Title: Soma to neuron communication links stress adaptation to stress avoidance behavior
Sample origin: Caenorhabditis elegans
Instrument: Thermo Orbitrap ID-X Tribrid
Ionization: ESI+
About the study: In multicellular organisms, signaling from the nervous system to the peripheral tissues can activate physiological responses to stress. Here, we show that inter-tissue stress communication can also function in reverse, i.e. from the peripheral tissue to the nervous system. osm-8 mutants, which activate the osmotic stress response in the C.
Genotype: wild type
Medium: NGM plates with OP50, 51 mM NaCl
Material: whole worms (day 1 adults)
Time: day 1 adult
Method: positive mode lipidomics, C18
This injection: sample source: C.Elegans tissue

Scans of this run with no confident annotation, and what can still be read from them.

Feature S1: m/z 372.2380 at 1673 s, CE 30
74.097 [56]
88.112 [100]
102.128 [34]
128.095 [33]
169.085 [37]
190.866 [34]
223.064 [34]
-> Tentative composition C19H34NO6+. A better scan would help confirm this. The spectrum may be mixed.
Peak formulas, by exact mass: 169.085 C9H13O3+; 102.128 C6H16N+; 88.112 C5H14N+; 74.097 C4H12N+

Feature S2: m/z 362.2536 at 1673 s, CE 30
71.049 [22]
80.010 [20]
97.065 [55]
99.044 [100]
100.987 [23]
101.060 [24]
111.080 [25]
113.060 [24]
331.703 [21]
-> Tentative composition C18H36NO6+. The spectrum may be mixed.
Peak formulas, by exact mass: 113.060 C6H9O2+; 111.080 C7H11O+; 101.060 C5H9O2+; 100.987 C3HO4+; 99.044 C5H7O2+; 97.065 C6H9O+; 71.049 C4H7O+

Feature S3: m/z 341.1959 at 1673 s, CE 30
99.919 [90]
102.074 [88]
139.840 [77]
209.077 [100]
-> Tentative composition C18H29O6+. This ion alone may not settle the call. Much of the strong signal is not assigned to this ion. The spectrum may be mixed.

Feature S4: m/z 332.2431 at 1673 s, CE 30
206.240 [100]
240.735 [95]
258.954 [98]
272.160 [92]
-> Tentative composition C17H34NO5+. A better scan would help confirm this. Much of the strong signal is not assigned to this ion. The spectrum may be mixed.

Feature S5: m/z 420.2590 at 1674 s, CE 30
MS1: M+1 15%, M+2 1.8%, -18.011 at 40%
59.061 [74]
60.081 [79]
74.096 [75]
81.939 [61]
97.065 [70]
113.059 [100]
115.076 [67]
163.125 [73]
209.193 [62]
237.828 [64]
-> Tentative composition C20H38NO8+. A better scan would help confirm this.
Peak formulas, by exact mass: 115.076 C6H11O2+; 113.059 C6H9O2+; 97.065 C6H9O+

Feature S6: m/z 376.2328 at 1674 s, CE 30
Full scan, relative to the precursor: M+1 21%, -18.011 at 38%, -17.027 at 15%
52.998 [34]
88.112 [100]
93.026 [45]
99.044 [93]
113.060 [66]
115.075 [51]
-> Tentative composition C18H34NO7+. A better scan would help confirm this.
Peak formulas, by exact mass: 115.075 C6H11O2+; 113.060 C6H9O2+; 99.044 C5H7O2+; 88.112 C5H14N+

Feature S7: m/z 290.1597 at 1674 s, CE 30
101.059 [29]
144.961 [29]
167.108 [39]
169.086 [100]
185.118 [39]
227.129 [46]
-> Ion formula C13H24NO6+; adduct and structure open. A better scan would help confirm this. The spectrum may be mixed.

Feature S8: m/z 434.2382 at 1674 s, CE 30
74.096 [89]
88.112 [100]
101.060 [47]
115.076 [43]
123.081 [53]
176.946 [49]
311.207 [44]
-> Tentative composition C20H36NO9+. The spectrum may be mixed.
Peak formulas, by exact mass: 123.081 C8H11O+; 115.076 C6H11O2+; 101.060 C5H9O2+; 88.112 C5H14N+; 74.096 C4H12N+
